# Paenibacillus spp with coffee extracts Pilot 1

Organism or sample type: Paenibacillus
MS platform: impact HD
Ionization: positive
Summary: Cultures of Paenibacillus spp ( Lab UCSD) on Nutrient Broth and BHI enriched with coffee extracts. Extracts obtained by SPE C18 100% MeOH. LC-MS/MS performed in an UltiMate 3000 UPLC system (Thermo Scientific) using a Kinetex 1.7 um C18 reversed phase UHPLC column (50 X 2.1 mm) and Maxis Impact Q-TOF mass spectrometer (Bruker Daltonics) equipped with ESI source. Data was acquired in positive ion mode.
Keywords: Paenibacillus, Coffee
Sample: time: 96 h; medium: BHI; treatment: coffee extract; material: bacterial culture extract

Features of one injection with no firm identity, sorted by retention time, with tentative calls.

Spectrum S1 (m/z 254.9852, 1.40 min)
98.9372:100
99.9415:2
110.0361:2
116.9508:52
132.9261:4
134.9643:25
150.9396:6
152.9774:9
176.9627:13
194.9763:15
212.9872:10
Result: Reads as inorganic or metal-containing ion.

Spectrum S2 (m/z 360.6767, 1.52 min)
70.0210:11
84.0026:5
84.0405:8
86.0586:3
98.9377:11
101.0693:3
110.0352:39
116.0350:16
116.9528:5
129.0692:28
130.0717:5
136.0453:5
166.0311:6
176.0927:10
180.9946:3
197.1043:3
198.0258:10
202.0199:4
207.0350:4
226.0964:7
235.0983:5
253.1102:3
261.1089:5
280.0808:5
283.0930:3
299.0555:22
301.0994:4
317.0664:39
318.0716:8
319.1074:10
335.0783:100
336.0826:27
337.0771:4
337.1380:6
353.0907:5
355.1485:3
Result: By mass alone: 129.0692 C10H9+, 116.0350 C4H6NO3+.

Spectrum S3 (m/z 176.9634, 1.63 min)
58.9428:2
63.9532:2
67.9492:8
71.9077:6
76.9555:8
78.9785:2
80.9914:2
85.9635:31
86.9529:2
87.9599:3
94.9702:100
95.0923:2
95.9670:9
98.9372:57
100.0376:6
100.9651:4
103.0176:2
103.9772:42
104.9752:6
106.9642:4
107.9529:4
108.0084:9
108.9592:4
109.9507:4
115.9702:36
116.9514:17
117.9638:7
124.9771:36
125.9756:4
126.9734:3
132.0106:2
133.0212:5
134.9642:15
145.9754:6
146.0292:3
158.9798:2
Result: Reads as inorganic or metal-containing ion.

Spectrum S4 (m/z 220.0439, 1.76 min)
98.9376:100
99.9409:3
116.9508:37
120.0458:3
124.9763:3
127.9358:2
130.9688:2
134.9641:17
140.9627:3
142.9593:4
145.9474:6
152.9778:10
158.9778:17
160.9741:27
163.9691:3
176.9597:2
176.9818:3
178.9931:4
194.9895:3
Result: Reads as inorganic or metal-containing ion.

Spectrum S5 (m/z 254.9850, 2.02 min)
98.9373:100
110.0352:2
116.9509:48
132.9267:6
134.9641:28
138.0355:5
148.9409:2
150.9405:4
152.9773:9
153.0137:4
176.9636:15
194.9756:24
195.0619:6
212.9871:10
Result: Reads as inorganic or metal-containing ion.

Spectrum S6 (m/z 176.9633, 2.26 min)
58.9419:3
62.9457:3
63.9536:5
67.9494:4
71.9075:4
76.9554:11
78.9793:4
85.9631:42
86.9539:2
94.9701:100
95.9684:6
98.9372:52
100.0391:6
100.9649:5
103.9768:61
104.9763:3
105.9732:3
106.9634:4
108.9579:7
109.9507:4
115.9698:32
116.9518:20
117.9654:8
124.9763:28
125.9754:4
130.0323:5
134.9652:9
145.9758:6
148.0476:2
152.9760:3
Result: Reads as inorganic or metal-containing ion.

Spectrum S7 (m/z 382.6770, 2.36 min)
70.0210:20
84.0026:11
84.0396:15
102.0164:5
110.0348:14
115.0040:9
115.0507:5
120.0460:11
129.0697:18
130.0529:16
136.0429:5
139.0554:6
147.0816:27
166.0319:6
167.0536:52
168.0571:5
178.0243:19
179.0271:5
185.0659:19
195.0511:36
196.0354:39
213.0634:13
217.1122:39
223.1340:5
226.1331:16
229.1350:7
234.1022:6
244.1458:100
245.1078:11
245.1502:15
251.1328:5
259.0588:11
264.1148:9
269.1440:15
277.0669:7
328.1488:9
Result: By mass alone: 129.0697 C10H9+, 110.0348 C4H4N3O+.

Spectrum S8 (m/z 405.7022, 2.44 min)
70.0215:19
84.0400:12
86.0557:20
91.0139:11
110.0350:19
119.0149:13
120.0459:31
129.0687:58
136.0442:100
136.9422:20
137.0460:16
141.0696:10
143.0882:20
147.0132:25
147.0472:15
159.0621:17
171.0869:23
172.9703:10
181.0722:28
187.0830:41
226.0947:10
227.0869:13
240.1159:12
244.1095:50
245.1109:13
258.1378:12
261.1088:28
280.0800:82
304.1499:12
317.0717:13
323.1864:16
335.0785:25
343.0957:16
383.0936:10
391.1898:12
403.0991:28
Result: By mass alone: 171.0869 C6H11N4O2+, 141.0696 C11H9+, 110.0350 C4H4N3O+.

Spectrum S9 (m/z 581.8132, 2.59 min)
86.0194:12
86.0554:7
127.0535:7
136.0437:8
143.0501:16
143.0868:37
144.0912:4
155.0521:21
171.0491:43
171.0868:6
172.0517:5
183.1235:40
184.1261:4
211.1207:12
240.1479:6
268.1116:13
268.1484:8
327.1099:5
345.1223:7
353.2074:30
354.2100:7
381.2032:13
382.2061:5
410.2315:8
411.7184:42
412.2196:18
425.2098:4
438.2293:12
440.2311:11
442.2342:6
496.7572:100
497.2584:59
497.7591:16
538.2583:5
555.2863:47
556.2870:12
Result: By mass alone: 171.0868 C6H11N4O2+, 127.0535 C10H7+.

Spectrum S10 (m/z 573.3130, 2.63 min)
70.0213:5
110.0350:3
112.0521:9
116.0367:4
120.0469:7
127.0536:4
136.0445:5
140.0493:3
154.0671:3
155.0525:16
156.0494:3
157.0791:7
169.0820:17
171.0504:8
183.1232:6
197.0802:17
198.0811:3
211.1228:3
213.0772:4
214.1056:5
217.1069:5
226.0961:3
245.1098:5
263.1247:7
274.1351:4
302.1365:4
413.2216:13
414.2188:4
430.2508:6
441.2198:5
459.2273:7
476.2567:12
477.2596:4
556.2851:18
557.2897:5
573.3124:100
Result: Mass differences fit NH3 to 556.2851. By mass alone: 127.0536 C10H7+.

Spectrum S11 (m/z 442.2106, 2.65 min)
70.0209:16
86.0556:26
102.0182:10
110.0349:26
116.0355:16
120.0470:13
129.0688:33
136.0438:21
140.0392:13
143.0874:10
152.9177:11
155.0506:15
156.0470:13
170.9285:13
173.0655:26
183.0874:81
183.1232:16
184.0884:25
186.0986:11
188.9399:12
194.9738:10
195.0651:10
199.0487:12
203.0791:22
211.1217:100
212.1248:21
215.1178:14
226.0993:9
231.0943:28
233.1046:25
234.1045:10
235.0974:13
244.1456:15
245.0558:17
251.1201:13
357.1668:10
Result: By mass alone: 110.0349 C4H4N3O+, 102.0182 C3H4NO3+.

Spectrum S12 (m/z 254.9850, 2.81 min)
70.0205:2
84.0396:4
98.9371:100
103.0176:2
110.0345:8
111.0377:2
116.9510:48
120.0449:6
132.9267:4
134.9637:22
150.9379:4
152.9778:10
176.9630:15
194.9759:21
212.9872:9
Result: Reads as inorganic or metal-containing ion.

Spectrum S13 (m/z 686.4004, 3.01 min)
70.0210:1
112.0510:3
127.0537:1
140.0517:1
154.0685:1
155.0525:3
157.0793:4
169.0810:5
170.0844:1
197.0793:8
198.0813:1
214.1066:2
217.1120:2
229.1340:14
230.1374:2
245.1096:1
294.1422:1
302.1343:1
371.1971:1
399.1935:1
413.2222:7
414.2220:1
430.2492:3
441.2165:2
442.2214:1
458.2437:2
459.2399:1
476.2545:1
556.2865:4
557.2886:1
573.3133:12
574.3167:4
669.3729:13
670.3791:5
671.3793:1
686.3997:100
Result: Mass differences fit NH3 to 669.3729. By mass alone: 127.0537 C10H7+.

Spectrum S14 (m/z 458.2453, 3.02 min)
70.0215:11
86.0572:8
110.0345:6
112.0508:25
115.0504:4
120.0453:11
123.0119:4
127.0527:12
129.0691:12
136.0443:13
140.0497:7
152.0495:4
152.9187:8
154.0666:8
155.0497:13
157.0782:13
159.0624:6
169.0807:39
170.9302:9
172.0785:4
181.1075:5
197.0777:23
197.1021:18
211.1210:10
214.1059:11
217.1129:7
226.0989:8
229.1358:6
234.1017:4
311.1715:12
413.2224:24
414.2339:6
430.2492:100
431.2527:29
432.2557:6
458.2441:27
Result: Mass differences fit CO to 430.2492, CH3NO to 413.2224. By mass alone: 129.0691 C10H9+, 110.0345 C4H4N3O+.

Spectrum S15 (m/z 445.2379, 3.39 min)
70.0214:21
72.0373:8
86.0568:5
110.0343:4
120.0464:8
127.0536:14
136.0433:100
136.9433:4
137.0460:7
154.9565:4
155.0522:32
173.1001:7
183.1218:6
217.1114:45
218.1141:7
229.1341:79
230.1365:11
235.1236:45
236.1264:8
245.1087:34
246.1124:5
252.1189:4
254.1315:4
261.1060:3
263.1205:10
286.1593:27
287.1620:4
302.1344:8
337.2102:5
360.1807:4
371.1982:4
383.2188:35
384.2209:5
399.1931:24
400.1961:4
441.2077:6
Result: Likely magnesium adduct ion: MgC17H38N2O8Na+.

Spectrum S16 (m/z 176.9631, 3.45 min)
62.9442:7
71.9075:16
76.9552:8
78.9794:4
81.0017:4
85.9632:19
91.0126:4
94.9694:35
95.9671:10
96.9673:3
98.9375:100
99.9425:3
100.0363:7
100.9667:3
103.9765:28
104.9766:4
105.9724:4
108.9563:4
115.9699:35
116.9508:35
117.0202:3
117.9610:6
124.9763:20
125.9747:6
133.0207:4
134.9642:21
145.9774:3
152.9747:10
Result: Reads as inorganic or metal-containing ion.
